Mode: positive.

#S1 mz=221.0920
56.9655 : 38
57.0705 : 28
70.0659 : 32
82.0292 : 40 (C4H4NO+)
84.0448 : 27
90.0556 : 56 (C3H8NO2+)
94.0655 : 68 (C6H8N+)
97.0284 : 32
108.0812 : 82 (C7H10N+)
121.0651 : 53 (C8H9O+)
130.0652 : 726 (C9H8N+)
132.0445 : 430 (C8H6NO+)
157.0760 : 259 (C10H9N2+)
158.0601 : 796 (C10H8NO+)
175.0867 : 1000 (C10H11N2O+)
204.0660 : 44 (C11H10NO3+)
205.1592 : 40
221.0925 : 260 (C11H13N2O3+ precursor)
What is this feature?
Tentatively Oxindolylalanine, NC(CC1C(=O)Nc2ccccc21)C(=O)O (C11H12N2O3, [M+H]+). CE 27.5.
Candidates for C11H12N2O3 [M+H]+, with the chance of each: 0.62 Oxindolylalanine, NC(CC1C(=O)Nc2ccccc21)C(=O)O; 0.04 O=C(O)C1CC2c3ccccc3NOC2N1; 0.04 2-(3-amino-2-oxo-3,4-dihydro-1H-quinolin-4-yl)acetic acid, NC1C(=O)Nc2ccccc2C1CC(=O)O; 0.03 O=C(O)C1CC2(O)c3ccccc3NC2N1; 0.27 other

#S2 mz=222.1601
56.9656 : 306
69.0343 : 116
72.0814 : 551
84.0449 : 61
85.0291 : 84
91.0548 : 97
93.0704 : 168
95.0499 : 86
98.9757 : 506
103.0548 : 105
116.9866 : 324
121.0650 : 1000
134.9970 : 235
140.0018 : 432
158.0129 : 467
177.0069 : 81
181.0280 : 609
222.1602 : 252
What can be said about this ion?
Tentative composition C12H20N3O+. Much of the strong signal is not assigned to this ion. CE 27.5.

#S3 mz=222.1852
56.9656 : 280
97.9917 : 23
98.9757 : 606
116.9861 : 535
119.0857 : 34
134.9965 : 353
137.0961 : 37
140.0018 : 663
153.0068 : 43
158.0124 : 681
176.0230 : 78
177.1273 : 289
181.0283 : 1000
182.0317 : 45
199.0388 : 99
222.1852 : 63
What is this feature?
Tentative composition C14H24NO+. Much of the strong signal is not assigned to this ion. CE 27.5.

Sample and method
Study organism: Physcomitrium patens
MS platform: Q Exactive
Project: Reference metabolome of Physcomitrium patens, several tissues, redundant spectra removed
